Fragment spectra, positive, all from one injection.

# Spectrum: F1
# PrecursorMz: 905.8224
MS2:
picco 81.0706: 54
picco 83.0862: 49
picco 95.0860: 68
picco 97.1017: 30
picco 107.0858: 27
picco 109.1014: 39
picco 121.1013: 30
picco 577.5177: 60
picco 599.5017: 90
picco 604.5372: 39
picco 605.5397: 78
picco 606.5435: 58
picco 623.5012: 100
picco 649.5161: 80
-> Small ions: 121.1013 C9H13+, 109.1014 C8H13+, 107.0858 C8H11+, 97.1017 C7H13+, 95.0860 C7H11+, 83.0862 C6H11+, 81.0706 C6H9+. tR 32.1 min.

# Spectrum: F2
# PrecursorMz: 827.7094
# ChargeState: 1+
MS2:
picco 81.0705: 4 [C6H9+]
picco 83.0863: 3 [C6H11+]
picco 85.1018: 3 [C6H13+]
picco 95.0861: 6 [C7H11+]
picco 97.1015: 4 [C7H13+]
picco 109.1015: 4 [C8H13+]
picco 123.1174: 3 [C9H15+]
picco 523.4725: 11
picco 545.4534: 10
picco 549.4880: 7
picco 571.4690: 9
picco 577.5187: 9 [C35H70NaO4+]
picco 599.5002: 12
picco 827.7090: 100 [C51H96NaO6+ (precursor)]
-> Ion formula C51H96NaO6+; adduct and structure open. tR 31.4 min.

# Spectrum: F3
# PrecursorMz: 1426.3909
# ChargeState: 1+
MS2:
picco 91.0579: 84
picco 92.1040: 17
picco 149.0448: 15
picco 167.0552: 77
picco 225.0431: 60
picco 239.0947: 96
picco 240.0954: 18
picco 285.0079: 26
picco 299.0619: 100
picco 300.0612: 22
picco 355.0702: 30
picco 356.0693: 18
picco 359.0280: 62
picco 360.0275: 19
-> Likely siloxane background ion. tR 31.5 min.

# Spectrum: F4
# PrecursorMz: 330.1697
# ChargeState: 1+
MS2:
picco 91.0548: 8 [C7H7+]
picco 98.9847: 17
picco 105.0703: 40 [C8H9+]
picco 107.0495: 36 [C7H7O+]
picco 121.0650: 27 [C8H9O+]
picco 131.0492: 6 [C9H7O+ (C10H17NO3 lost)]
picco 133.0648: 100 [C9H9O+ (C10H15NO3 lost)]
picco 145.0647: 13 [C10H9O+ (C9H15NO3 lost)]
picco 147.0802: 13 [C10H11O+ (C9H13NO3 lost)]
picco 159.0804: 19 [C11H11O+ (C8H13NO3 lost)]
picco 163.0752: 51 [C10H11O2+ (C9H13NO2 lost)]
picco 171.0809: 8 [C12H11O+ (C7H13NO3 lost)]
picco 177.0913: 10 [C11H13O2+ (C8H11NO2 lost)]
picco 189.0910: 20 [C12H13O2+ (C7H11NO2 lost)]
-> [M+NH4]+ of C19H20O4; a weak lead is c1cc(OCC2CO2)ccc1Cc1ccc(OCC2CO2)cc1 or something close to it. tR 30.9 min.
Candidates for C19H20O4 [M+NH4]+, with the chance of each: 0.18 c1cc(OCC2CO2)ccc1Cc1ccc(OCC2CO2)cc1; 0.12 c1ccc(OCC2CO2)c(Cc2ccccc2OCC2CO2)c1; 0.07 c1ccc(OCC2CO2)c(Cc2ccc(OCC3CO3)cc2)c1; 0.63 not listed

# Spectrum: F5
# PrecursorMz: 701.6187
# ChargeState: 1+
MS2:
picco 105.0703: 17 [C8H9+]
picco 117.0702: 12 [C9H9+]
picco 122.0964: 3
picco 131.0855: 15 [C10H11+]
picco 143.0856: 3
picco 145.1010: 6 [C11H13+]
picco 159.1169: 3
picco 173.1325: 3
picco 201.1636: 2
picco 355.2987: 14
picco 367.2990: 5
picco 384.3257: 100
picco 401.3525: 40
picco 665.6022: 6 [C44H77N2O2+ (2 H2O lost)]
-> Tentative composition C44H81N2O4+. tR 30.9 min.
Candidates for C44H80N2O4 [M+H]+, with the chance of each: 0.42 CCCCCCC(O)CCCCCCCCCCC(=O)NCc1cccc(CNC(=O)CCCCCCCCCCC(O)CCCCCC)c1; 0.58 not listed

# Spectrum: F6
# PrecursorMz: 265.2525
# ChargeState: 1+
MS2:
picco 81.0706: 58 [C6H9+ (C12H24O lost)]
picco 83.0862: 62 [C6H11+ (C12H22O lost)]
picco 93.0704: 26 [C7H9+ (C11H24O lost)]
picco 95.0861: 74 [C7H11+ (C11H22O lost)]
picco 97.1017: 64 [C7H13+ (C11H20O lost)]
picco 107.0859: 26 [C8H11+ (C10H22O lost)]
picco 109.1015: 48 [C8H13+ (C10H20O lost)]
picco 111.1172: 34 [C8H15+ (C10H18O lost)]
picco 121.1014: 50 [C9H13+ (C9H20O lost)]
picco 135.1168: 52 [C10H15+ (C8H18O lost)]
picco 149.1325: 38 [C11H17+ (C7H16O lost)]
picco 163.1481: 27 [C12H19+ (C6H14O lost)]
picco 247.2419: 83
picco 265.2524: 100 [C18H33O+ (precursor)]
-> Ion formula C18H33O+; adduct and structure open. tR 31.3 min.

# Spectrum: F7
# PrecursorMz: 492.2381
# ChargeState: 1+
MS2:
picco 91.0548: 9 [C7H7+]
picco 105.0702: 39 [C8H9+]
picco 107.0495: 64 [C7H7O+]
picco 121.0648: 26 [C8H9O+]
picco 131.0490: 8 [C9H7O+]
picco 131.0858: 8 [C10H11+]
picco 133.0648: 81 [C9H9O+]
picco 145.0648: 49 [C10H9O+]
picco 147.0803: 15 [C10H11O+]
picco 159.0803: 26 [C11H11O+]
picco 163.0753: 100 [C10H11O2+]
picco 171.0804: 12 [C12H11O+]
picco 189.0905: 17
picco 251.1076: 8 [C17H15O2+]
-> Likely formula C29H30O6 ([M+NH4]+, ion C29H34NO6+). tR 31.2 min.
Candidates for C29H30O6 [M+NH4]+, with the chance of each: 0.09 c1ccc(OCC2CO2)c(Cc2cccc(Cc3ccccc3OCC3CO3)c2OCC2CO2)c1; 0.06 CC(c1ccc(OCC2CO2)cc1)(c1ccc(OCC2CO2)cc1)c1ccc(OCC2CO2)cc1; 0.04 c1cc(OCC2CO2)ccc1Cc1ccc(Cc2ccc(OCC3CO3)cc2)c(OCC2CO2)c1; 0.81 not listed

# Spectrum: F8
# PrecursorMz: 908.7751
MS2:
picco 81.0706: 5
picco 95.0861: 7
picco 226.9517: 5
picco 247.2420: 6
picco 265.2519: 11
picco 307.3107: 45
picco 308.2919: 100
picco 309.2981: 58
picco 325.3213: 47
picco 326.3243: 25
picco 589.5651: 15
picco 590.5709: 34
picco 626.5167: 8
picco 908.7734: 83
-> Small ions: 95.0861 C7H11+, 81.0706 C6H9+. tR 32.0 min.

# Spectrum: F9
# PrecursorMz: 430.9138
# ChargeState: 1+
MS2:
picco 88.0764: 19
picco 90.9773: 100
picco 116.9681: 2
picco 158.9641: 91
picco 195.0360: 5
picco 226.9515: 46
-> Likely salt cluster ion: C6H6O12Na7+. tR 31.7 min.

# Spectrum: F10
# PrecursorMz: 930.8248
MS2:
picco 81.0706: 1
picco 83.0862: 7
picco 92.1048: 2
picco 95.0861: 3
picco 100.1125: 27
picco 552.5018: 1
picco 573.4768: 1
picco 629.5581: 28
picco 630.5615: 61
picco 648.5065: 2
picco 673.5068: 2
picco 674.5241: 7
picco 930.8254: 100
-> Small ions: 100.1125 C6H14N+, 95.0861 C7H11+, 83.0862 C6H11+. tR 31.6 min.

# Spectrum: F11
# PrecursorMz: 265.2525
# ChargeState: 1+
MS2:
picco 81.0706: 57 [C6H9+ (C12H24O lost)]
picco 83.0862: 61 [C6H11+ (C12H22O lost)]
picco 95.0861: 74 [C7H11+ (C11H22O lost)]
picco 97.1017: 62 [C7H13+ (C11H20O lost)]
picco 107.0859: 26 [C8H11+ (C10H22O lost)]
picco 109.1015: 48 [C8H13+ (C10H20O lost)]
picco 111.1171: 29 [C8H15+ (C10H18O lost)]
picco 121.1013: 44 [C9H13+ (C9H20O lost)]
picco 123.1170: 24 [C9H15+ (C9H18O lost)]
picco 135.1168: 53 [C10H15+ (C8H18O lost)]
picco 149.1324: 39 [C11H17+ (C7H16O lost)]
picco 163.1479: 26 [C12H19+ (C6H14O lost)]
picco 247.2419: 81
picco 265.2523: 100 [C18H33O+ (precursor)]
-> Ion formula C18H33O+; adduct and structure open. tR 31.9 min.

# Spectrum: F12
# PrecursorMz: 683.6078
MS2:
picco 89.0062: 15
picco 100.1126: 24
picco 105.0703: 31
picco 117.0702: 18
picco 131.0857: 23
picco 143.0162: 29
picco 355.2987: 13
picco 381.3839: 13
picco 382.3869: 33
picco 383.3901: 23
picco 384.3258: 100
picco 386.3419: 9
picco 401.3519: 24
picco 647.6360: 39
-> Small ions: 131.0857 C10H11+, 117.0702 C9H9+, 105.0703 C8H9+, 100.1126 C6H14N+. tR 31.2 min.

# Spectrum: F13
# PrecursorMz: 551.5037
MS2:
picco 81.0706: 39 [C6H9+]
picco 83.0862: 37 [C6H11+]
picco 85.1017: 52 [C6H13+]
picco 92.1047: 8
picco 95.0861: 73 [C7H11+]
picco 97.1017: 18 [C7H13+]
picco 109.1015: 37 [C8H13+]
picco 123.1168: 25 [C9H15+]
picco 137.1323: 6 [C10H17+]
picco 232.9137: 5
picco 239.2365: 11
picco 418.2350: 6
picco 527.0453: 6
picco 551.5010: 100 [C35H67O4+ (precursor)]
-> Tentative composition C35H67O4+. tR 31.9 min.

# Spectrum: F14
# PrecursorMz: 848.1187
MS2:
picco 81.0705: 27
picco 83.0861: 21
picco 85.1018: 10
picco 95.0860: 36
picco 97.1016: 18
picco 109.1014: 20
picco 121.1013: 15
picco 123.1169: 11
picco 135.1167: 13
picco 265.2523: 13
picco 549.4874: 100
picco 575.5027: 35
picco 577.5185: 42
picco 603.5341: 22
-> Small ions: 123.1169 C9H15+, 121.1013 C9H13+, 109.1014 C8H13+, 97.1016 C7H13+, 95.0860 C7H11+, 85.1018 C6H13+, 83.0861 C6H11+, 81.0705 C6H9+. tR 31.4 min.

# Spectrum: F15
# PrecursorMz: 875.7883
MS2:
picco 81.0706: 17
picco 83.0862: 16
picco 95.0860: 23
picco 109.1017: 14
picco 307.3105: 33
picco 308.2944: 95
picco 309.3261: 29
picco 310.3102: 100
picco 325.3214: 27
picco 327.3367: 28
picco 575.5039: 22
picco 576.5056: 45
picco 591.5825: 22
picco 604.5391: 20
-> Small ions: 109.1017 C8H13+, 95.0860 C7H11+, 83.0862 C6H11+, 81.0706 C6H9+. tR 31.0 min.

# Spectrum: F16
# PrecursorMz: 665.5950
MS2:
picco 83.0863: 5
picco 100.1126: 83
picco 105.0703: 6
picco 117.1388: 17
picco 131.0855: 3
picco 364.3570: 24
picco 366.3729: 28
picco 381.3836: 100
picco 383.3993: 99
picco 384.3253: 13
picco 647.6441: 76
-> Small ions: 117.1388 C6H17N2+, 105.0703 C8H9+, 100.1126 C6H14N+. tR 31.4 min.

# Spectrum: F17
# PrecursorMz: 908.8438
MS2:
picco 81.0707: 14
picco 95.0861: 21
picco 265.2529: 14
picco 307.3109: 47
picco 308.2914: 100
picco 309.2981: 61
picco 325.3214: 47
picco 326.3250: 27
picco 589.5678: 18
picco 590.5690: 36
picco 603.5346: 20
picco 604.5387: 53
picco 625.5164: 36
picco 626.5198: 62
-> Small ions: 95.0861 C7H11+, 81.0707 C6H9+. tR 32.1 min.

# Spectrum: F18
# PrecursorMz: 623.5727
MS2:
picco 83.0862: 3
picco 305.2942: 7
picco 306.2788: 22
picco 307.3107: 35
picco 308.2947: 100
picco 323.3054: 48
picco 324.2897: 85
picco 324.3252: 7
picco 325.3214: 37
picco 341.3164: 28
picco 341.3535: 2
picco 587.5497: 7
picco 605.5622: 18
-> Likely formula C38H74N2O4 ([M+H]+, ion C38H75N2O4+). tR 31.6 min.

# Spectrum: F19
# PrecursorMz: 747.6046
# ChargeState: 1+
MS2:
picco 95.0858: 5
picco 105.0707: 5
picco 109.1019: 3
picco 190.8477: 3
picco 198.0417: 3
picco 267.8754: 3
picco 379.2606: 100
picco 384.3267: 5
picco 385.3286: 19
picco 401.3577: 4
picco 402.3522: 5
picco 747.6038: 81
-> Tentative composition C51H80NaO2+. This ion alone may not settle the call. tR 31.9 min.

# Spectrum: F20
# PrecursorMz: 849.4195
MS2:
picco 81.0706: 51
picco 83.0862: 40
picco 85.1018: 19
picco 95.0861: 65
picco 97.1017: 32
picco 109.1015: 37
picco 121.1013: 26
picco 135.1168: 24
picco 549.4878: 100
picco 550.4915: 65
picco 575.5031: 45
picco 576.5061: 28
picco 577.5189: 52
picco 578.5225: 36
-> Small ions: 135.1168 C10H15+, 121.1013 C9H13+, 109.1015 C8H13+, 97.1017 C7H13+, 95.0861 C7H11+, 85.1018 C6H13+, 83.0862 C6H11+, 81.0706 C6H9+. tR 31.5 min.

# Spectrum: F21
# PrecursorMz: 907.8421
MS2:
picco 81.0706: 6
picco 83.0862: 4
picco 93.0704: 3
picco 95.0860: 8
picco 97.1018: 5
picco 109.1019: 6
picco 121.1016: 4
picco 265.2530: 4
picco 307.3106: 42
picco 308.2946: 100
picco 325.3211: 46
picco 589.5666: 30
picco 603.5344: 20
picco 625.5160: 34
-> Small ions: 109.1019 C8H13+, 95.0860 C7H11+, 81.0706 C6H9+. tR 32.0 min.

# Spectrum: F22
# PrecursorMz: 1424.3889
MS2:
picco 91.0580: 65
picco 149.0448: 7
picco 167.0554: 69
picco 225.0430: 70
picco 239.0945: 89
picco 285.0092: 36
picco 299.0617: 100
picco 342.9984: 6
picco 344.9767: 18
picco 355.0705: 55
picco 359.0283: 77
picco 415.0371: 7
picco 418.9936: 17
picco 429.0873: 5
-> Likely siloxane background ion. tR 31.5 min.

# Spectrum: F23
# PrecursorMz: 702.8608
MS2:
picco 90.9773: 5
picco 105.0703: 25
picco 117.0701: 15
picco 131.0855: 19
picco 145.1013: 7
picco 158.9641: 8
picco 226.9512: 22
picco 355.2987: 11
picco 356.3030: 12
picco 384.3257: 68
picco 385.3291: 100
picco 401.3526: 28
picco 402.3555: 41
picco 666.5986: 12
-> Small ions: 145.1013 C11H13+, 131.0855 C10H11+, 117.0701 C9H9+, 105.0703 C8H9+. tR 30.9 min.

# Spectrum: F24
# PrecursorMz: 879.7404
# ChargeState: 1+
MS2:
picco 81.0706: 6 [C6H9+]
picco 83.0862: 4 [C6H11+]
picco 95.0860: 5 [C7H11+]
picco 97.1018: 3 [C7H13+]
picco 109.1016: 4 [C8H13+]
picco 121.1017: 4 [C9H13+]
picco 135.1171: 3 [C10H15+]
picco 149.1329: 2 [C11H17+]
picco 265.2537: 3 [C18H33O+]
picco 575.5038: 15
picco 597.4849: 21
picco 603.5345: 5 [C37H72NaO4+]
picco 625.5161: 10
picco 879.7397: 100 [C55H100NaO6+ (precursor)]
-> Tentative composition C55H100NaO6+. Class: Glycerolipids. tR 31.1 min.

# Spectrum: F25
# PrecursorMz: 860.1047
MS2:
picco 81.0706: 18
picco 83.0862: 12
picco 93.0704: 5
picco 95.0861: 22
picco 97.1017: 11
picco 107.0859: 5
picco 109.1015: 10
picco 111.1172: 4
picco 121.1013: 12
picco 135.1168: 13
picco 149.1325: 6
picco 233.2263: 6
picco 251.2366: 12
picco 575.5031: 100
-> Small ions: 135.1168 C10H15+, 121.1013 C9H13+, 109.1015 C8H13+, 97.1017 C7H13+, 95.0861 C7H11+, 83.0862 C6H11+, 81.0706 C6H9+. tR 30.9 min.

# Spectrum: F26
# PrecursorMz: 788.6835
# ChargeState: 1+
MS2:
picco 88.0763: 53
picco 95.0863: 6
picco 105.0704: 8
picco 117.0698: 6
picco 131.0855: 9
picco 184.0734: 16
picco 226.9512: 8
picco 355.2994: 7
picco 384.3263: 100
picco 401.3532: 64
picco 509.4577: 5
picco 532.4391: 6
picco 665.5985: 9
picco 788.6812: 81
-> Tentative composition C48H92NaO6+. The selected precursor is its M+1 isotope peak. tR 31.2 min.

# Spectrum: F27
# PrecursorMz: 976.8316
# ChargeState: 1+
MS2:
picco 79.0549: 33 [C6H7+]
picco 81.0705: 89 [C6H9+]
picco 83.0862: 36 [C6H11+]
picco 91.0547: 43 [C7H7+]
picco 93.0703: 54 [C7H9+]
picco 95.0860: 96 [C7H11+]
picco 105.0700: 32 [C8H9+]
picco 107.0858: 36 [C8H11+]
picco 109.1016: 48 [C8H13+]
picco 121.1013: 58 [C9H13+]
picco 135.1167: 42 [C10H15+]
picco 339.2943: 36 [C24H37N+•]
picco 603.5321: 100
picco 677.5500: 72
-> Ion formula C63H110NO6+; adduct and structure open. tR 31.5 min.

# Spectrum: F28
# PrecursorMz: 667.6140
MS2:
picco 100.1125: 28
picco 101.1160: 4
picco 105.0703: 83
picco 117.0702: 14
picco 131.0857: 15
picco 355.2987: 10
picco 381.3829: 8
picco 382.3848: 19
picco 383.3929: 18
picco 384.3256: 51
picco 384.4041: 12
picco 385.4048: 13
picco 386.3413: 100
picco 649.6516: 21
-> Tentative composition C44H79N2O2+. This ion alone may not settle the call. tR 31.0 min.

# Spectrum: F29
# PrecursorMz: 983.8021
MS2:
picco 105.0703: 14 [C8H9+]
picco 117.0701: 10 [C9H9+]
picco 122.0966: 3
picco 131.0856: 14 [C10H11+]
picco 145.1010: 5 [C11H13+]
picco 173.1324: 2
picco 187.1485: 3
picco 355.2991: 14 [C23H40NaO+]
picco 367.2990: 5 [C24H40NaO+]
picco 384.3257: 100
picco 401.3525: 51
picco 665.5980: 17
picco 701.5508: 3
picco 983.7996: 16 [C63H108NaO6+ (precursor)]
-> Tentative composition C63H108NaO6+. tR 31.8 min.

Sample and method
Source: Homo sapiens
MS platform: Exactive (Thermo Scientific)
Preparation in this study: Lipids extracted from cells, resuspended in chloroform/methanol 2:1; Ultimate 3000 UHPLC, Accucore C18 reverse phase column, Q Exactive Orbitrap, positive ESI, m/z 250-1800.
Strain: HepG2
Extract: chloroform/methanol
Material: hepatoma cells
Treatment: untreated control
Dataset: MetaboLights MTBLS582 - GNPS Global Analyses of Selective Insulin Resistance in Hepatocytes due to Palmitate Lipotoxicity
Tags: Homo sapiens
MassIVE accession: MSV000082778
